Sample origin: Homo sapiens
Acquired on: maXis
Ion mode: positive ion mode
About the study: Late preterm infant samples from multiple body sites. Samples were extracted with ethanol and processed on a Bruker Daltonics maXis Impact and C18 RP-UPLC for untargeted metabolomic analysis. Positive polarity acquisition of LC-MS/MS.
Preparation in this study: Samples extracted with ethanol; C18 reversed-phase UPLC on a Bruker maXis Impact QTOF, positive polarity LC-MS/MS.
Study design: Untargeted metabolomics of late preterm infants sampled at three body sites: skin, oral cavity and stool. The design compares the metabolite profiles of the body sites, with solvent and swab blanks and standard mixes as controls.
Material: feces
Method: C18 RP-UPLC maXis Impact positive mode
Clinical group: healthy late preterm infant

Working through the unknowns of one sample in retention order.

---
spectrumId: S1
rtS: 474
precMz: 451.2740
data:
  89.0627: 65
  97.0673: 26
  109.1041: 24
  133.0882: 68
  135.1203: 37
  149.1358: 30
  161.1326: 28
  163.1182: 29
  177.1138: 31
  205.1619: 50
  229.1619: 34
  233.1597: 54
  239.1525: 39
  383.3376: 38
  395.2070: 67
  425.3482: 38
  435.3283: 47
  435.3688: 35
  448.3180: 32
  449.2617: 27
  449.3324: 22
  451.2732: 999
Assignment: Ion formula probably C23H40NaO7+. Another ion of the same compound would help confirm this.

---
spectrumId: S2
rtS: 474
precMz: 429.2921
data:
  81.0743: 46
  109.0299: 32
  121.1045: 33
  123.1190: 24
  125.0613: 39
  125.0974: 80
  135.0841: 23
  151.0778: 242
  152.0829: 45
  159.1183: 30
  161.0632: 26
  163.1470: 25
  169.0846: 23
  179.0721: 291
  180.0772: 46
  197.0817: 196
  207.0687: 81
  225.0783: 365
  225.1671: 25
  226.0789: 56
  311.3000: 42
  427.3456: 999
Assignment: Ion formula probably C23H41O7+. This scan alone may not settle the call. Much of the strong signal is not assigned to this ion.

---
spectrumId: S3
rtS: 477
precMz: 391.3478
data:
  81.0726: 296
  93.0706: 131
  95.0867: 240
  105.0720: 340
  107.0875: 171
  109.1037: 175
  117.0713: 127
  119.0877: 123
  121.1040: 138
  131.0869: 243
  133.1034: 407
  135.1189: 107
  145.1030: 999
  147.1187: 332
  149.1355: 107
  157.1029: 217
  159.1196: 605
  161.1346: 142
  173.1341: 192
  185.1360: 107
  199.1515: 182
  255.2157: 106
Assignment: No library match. No formula scored well. Fragments with one fitting formula: 135.1189 C10H15+, 107.0875 C8H11+, 95.0867 C7H11+.

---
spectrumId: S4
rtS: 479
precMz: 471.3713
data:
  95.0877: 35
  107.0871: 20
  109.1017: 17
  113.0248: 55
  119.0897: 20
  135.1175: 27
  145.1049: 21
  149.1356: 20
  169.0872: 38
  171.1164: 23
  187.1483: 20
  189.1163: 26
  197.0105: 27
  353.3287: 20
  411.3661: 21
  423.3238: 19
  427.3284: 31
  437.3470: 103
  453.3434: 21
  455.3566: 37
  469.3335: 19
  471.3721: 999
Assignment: Ion formula probably C27H51O6+. This scan alone may not settle the call.

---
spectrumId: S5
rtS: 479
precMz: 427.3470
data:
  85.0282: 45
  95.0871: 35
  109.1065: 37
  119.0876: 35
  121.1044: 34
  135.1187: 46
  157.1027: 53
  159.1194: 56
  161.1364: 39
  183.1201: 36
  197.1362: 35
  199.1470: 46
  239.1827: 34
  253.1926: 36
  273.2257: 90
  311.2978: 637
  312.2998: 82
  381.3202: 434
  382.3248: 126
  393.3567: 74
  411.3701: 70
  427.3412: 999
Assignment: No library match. No formula scored well. Losses from the precursor: H2S to 393.3567. Fragments with one fitting formula: 135.1187 C10H15+, 95.0871 C7H11+.

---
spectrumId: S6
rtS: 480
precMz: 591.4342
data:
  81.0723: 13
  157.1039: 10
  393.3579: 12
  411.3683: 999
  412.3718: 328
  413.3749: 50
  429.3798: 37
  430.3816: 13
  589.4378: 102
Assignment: Ion formula probably C35H59O7+. This scan alone may not settle the call. (p = 0.67).
Ranked candidates for C35H58O7 [M+H]+: CCC(CCC(C)C1CCC2C3C(=O)C=C4CC(OC5OC(CO)C(O)C(O)C5O)CCC4(C)C3CCC12C)C(C)C 18%; none of these 82%
Annotated peaks: m/z 411.3683 C29H47O+

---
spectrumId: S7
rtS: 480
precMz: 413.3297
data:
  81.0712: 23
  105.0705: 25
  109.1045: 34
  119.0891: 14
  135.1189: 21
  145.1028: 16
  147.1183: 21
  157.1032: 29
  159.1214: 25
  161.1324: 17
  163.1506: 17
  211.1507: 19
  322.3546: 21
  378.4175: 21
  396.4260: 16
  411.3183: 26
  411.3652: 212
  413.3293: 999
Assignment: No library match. No formula scored well. Fragments with one fitting formula: 163.1506 C12H19+, 135.1189 C10H15+, 81.0712 C6H9+.

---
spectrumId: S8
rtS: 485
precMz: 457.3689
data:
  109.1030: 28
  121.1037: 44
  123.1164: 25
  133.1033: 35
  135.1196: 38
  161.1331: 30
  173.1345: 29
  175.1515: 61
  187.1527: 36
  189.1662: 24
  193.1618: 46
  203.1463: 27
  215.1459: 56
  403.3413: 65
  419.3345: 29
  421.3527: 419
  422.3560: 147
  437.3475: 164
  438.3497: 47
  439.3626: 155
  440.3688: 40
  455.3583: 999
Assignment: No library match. Ranked ion formulas (unconfirmed): C30H49O3+ (score 0.67, explains 79%). If C30H49O3+: peaks explained: 439.3626 C30H47O2+, 421.3527 C30H45O+, 403.3413 C30H43+, 215.1459 C15H19O+.
